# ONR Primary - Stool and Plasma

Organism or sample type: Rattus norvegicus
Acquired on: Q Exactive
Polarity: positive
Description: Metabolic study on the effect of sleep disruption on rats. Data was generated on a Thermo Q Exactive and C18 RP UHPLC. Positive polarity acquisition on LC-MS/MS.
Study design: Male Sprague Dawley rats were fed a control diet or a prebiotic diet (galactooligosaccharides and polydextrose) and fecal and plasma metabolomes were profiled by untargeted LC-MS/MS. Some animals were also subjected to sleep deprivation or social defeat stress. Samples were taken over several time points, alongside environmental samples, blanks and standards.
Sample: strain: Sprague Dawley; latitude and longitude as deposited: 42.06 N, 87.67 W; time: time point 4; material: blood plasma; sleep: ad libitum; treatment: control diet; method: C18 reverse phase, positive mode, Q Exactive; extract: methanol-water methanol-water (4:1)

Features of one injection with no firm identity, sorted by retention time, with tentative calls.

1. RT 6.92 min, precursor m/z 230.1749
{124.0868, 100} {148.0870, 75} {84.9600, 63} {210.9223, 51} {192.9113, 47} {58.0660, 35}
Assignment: Composition C12H24NO3+; not identified further. A better scan would help confirm this.

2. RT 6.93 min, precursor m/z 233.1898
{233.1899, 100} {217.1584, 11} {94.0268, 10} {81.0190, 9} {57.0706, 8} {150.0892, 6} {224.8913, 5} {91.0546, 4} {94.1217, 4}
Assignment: Composition C16H25O+; not identified further. A better scan would help confirm this.

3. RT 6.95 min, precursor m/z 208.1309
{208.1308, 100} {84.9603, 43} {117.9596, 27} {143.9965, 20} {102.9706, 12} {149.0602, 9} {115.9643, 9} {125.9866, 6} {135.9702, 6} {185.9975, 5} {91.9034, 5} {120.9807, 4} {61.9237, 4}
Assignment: Best ion formula, uncertain: C10H19NNaO2+. This ion alone may not settle the call. Much of the strong signal is not assigned to this ion.

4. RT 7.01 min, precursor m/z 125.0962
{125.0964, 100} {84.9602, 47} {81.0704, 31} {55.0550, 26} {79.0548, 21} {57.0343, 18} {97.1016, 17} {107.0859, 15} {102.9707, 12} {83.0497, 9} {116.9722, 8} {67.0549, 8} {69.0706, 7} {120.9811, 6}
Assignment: C8H13O+; most likely C8H12O as [M+H]+. No structure assigned. Confidence 0.77.
Peaks:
55.0550 = C4H7+
57.0343 = C3H5O+
67.0549 = C5H7+
69.0706 = C5H9+
79.0548 = C6H7+
81.0704 = C6H9+
83.0497 = C5H7O+
97.1016 = C7H13+
107.0859 = C8H11+
125.0964 = C8H13O+ (precursor)

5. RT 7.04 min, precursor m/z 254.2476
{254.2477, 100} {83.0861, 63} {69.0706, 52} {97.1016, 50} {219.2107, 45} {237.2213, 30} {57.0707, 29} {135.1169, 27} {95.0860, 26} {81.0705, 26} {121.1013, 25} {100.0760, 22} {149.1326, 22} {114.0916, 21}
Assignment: C16H32NO+; most likely C16H31NO as [M+H]+. No structure assigned. Likely class: Fatty Acyls. Confidence 0.75.
Peaks:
57.0707 = C4H9+
69.0706 = C5H9+
81.0705 = C6H9+
83.0861 = C6H11+
95.0860 = C7H11+
97.1016 = C7H13+
100.0760 = C5H10NO+
114.0916 = C6H12NO+
121.1013 = C9H13+
135.1169 = C10H15+
219.2107 = C16H27+
237.2213 = C16H29O+
254.2477 = C16H32NO+ (precursor)

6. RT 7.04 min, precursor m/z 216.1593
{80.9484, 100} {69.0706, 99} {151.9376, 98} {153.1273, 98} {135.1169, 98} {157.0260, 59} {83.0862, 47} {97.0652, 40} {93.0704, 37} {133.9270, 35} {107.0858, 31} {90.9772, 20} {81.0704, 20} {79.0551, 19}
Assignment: Composition C11H22NO3+; not identified further. Confidence 0.99.
Peaks:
69.0706 = C5H9+
79.0551 = C6H7+
81.0704 = C6H9+
83.0862 = C6H11+
93.0704 = C7H9+
97.0652 = C6H9O+
107.0858 = C8H11+
135.1169 = C10H15+
153.1273 = C10H17O+

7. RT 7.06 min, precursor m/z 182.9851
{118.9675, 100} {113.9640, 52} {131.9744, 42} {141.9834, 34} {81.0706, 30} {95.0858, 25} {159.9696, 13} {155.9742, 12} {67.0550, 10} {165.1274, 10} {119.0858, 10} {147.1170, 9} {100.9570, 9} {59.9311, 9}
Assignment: Likely inorganic or metal-containing ion. Confidence 0.80.

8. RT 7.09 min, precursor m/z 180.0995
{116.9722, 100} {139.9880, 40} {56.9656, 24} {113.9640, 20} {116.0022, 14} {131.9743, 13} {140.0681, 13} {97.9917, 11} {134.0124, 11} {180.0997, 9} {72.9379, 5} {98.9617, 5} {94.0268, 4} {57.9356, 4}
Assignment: Best ion formula, uncertain: C8H15NNaO2+. This ion alone may not settle the call. Much of the strong signal is not assigned to this ion.
